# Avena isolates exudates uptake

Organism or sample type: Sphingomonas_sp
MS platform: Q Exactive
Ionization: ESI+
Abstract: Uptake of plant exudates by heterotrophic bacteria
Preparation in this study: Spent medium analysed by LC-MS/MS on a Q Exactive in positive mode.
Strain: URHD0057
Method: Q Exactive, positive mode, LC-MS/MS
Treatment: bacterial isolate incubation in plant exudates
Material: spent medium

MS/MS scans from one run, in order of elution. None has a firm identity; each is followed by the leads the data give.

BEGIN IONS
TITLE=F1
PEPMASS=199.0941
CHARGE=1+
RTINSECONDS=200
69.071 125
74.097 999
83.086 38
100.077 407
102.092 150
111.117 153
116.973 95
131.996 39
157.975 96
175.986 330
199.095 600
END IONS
Low-mass fragments fit 69.071 C5H9+. No confident formula. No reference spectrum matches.

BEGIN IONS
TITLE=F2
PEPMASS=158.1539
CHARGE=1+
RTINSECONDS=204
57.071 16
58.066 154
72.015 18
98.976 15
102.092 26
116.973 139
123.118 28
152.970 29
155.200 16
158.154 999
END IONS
Low-mass fragments fit 102.092 C5H12NO+, 57.071 C4H9+. No confident formula. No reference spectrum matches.

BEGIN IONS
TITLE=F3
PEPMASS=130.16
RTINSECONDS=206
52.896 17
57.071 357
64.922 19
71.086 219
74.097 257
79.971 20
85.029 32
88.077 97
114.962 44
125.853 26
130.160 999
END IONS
Low-mass fragments fit 74.097 C4H12N+, 71.086 C5H11+. No confident formula. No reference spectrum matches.

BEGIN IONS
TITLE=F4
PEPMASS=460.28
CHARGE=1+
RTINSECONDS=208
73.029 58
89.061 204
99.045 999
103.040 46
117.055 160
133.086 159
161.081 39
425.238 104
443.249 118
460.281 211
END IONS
Low-mass fragments fit 133.086 C6H13O3+, 117.055 C5H9O3+, 99.045 C5H7O2+, 89.061 C4H9O2+. Possible markers: 133.086 (polyethylene glycol unit), 89.061 (polyethylene glycol unit). No confident formula. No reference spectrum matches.

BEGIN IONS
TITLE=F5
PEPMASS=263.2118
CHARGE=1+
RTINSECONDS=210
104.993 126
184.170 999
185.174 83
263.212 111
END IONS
No confident formula. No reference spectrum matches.

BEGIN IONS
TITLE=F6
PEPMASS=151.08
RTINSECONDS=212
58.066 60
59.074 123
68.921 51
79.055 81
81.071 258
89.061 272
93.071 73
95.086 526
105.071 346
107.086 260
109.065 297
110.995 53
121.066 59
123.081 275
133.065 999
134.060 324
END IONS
Low-mass fragments fit 89.061 C4H9O2+. Possible markers: 89.061 (polyethylene glycol unit). No confident formula. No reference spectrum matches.

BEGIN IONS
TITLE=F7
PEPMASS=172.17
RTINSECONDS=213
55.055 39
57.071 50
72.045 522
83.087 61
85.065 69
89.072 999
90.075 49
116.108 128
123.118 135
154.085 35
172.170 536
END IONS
Low-mass fragments fit 116.108 C6H14NO+, 85.065 C5H9O+, 83.087 C6H11+, 72.045 C3H6NO+. No confident formula. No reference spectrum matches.

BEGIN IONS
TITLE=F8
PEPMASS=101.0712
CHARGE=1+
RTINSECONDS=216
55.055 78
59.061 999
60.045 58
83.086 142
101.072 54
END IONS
No confident formula. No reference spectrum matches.

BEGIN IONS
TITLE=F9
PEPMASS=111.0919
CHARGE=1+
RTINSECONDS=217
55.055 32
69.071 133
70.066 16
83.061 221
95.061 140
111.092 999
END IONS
Low-mass fragments fit 95.061 C5H7N2+, 83.061 C4H7N2+, 69.071 C5H9+. No confident formula. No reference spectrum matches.

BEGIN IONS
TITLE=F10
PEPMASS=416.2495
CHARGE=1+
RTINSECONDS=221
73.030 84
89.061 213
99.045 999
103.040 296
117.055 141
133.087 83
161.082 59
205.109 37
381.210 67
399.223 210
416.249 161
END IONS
Low-mass fragments fit 133.087 C6H13O3+, 117.055 C5H9O3+, 103.040 C4H7O3+, 99.045 C5H7O2+, 89.061 C4H9O2+. Possible markers: 89.061 (polyethylene glycol unit). No confident formula. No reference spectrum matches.

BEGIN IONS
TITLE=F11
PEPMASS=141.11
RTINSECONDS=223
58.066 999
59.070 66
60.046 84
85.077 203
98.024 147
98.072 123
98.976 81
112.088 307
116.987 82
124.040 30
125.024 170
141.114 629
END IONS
No confident formula. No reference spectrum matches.

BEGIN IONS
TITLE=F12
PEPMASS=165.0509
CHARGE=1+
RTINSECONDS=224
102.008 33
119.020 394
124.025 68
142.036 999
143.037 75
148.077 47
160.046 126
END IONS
Probably not a sample metabolite as such: magnesium adduct ion, MgC6H9N2O2+. Estimated probability 0.94.

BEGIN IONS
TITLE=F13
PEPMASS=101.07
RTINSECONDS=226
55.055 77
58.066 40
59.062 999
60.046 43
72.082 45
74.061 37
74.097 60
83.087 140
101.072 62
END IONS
No confident formula. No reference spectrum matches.

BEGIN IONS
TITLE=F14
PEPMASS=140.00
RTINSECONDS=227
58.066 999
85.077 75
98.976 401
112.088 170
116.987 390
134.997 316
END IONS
No confident formula. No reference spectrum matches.

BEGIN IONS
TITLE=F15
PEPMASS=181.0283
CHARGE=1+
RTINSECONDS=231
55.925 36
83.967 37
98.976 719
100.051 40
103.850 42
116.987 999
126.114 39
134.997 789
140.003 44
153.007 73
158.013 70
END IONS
Probably not a sample metabolite as such: calcium adduct ion, CaC6H9N2O2+. Estimated probability 0.89.

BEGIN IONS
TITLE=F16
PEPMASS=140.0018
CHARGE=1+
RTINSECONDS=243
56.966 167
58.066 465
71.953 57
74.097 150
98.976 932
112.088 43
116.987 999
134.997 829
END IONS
Reads as inorganic or metal-containing ion. Estimated probability 0.80.

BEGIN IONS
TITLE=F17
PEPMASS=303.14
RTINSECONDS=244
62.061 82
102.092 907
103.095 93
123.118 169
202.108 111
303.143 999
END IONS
Low-mass fragments fit 102.092 C5H12NO+. No confident formula. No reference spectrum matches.

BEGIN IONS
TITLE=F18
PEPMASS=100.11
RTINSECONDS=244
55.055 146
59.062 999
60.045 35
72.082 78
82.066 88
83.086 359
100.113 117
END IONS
No confident formula. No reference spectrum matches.

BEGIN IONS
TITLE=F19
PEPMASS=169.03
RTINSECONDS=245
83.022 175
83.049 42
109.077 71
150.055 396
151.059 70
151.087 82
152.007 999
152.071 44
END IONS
No confident formula. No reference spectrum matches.

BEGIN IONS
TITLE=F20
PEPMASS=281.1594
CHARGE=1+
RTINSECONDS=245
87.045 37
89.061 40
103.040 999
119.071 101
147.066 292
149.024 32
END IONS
Low-mass fragments fit 119.071 C5H11O3+, 103.040 C4H7O3+. No confident formula. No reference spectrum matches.

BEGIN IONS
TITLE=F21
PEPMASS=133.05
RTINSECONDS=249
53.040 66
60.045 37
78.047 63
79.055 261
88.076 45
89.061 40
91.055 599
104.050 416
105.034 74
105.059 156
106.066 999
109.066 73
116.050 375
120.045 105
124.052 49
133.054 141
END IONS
Low-mass fragments fit 79.055 C6H7+. No confident formula. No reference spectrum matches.

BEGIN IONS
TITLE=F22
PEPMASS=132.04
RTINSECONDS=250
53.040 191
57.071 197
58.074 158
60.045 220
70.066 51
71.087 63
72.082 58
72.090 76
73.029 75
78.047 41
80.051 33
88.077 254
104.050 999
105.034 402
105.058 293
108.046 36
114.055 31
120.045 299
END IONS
No confident formula. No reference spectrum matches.
